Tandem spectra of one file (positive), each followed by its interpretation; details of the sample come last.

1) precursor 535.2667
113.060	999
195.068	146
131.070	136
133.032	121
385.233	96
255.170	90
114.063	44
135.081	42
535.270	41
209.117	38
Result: Fragments with one fitting formula: 131.070 C6H11O3+. Ranked ion formulas (unconfirmed): C24H43N2O9S+ (score 0.22, explains 95%). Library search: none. Observed at 3.9 min.

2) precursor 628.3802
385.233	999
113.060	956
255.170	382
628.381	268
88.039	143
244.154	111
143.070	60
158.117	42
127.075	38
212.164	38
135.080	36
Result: Fragments with one fitting formula: 143.070 C7H11O3+, 88.039 C3H6NO2+. Ranked ion formulas (unconfirmed): C31H54N3O10+ (score 0.12, explains 98%). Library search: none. Observed at 3.9 min.

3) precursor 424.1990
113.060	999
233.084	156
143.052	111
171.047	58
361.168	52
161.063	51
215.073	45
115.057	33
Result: Ranked ion formulas (unconfirmed): C18H34NO8S+ (score 0.55, explains 100%). If C18H34NO8S+: fragment formulas: 361.168 C17H29O6S+, 233.084 C10H17O4S+, 215.073 C10H15O3S+, 171.047 C8H11O2S+, 161.063 C7H13O2S+, 143.052 C7H11OS+, 113.060 C6H9O2+. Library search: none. Observed at 4.0 min.

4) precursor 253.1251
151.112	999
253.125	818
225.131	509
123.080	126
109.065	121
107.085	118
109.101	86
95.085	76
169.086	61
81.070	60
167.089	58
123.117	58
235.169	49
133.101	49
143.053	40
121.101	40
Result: Mass differences fit CO to 225.131. Ranked ion formulas (unconfirmed): C14H21O2S+ (score 0.70, explains 89%). If C14H21O2S+: main product ions: 225.131 C13H21OS+, 167.089 C10H15S+, 151.112 C10H15O+, 143.053 C7H11OS+, 133.101 C10H13+, 123.117 C9H15+, 123.080 C8H11O+, 121.101 C9H13+, 109.101 C8H13+, 109.065 C7H9O+, 107.085 C8H11+, 95.085 C7H11+, 81.070 C6H9+. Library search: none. Observed at 4.0 min.

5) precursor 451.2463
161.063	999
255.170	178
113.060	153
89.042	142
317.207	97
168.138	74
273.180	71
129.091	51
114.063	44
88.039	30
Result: Fragments with one fitting formula: 168.138 C10H18NO+, 129.091 C7H13O2+, 113.060 C6H9O2+. Ranked ion formulas (unconfirmed): C20H39N2O7S+ (score 0.09, explains 90%). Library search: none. Observed at 4.0 min.

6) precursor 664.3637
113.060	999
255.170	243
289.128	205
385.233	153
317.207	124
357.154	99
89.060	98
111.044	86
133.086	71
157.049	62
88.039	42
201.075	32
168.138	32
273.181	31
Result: Fragments with one fitting formula: 133.086 C6H13O3+, 113.060 C6H9O2+, 111.044 C6H7O2+, 89.060 C4H9O2+. Formula: undetermined. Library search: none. Observed at 4.2 min.

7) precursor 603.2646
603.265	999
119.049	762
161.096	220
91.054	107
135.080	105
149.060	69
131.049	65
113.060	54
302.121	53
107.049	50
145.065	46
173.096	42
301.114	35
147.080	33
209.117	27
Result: Ion formula probably C28H43O14+. Another ion of the same compound would help confirm this. Estimated probability 0.53. Observed at 4.5 min.
Annotated peaks: m/z 603.265 C28H43O14+ precursor; m/z 301.114 C10H21O10+; m/z 173.096 C12H13O+; m/z 161.096 C11H13O+; m/z 149.060 C9H9O2+; m/z 147.080 C10H11O+; m/z 145.065 C10H9O+; m/z 135.080 C9H11O+; m/z 131.049 C9H7O+; m/z 119.049 C8H7O+; m/z 113.060 C6H9O2+; m/z 107.049 C7H7O+; m/z 91.054 C7H7+

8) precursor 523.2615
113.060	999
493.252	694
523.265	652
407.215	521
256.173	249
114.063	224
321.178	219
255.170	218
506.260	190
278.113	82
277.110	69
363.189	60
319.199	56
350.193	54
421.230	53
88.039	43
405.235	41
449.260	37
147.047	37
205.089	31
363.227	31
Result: Mass differences fit CH2O to 493.252. Fragments with one fitting formula: 113.060 C6H9O2+. Formula: undetermined. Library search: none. Observed at 4.6 min.

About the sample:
Source: Homo sapiens
Instrument: Q Exactive
Preparation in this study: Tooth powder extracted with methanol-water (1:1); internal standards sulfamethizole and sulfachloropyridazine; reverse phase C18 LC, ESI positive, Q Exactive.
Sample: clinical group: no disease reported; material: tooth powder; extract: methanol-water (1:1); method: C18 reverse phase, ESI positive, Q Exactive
Study: phase2 1000 teeth
MassIVE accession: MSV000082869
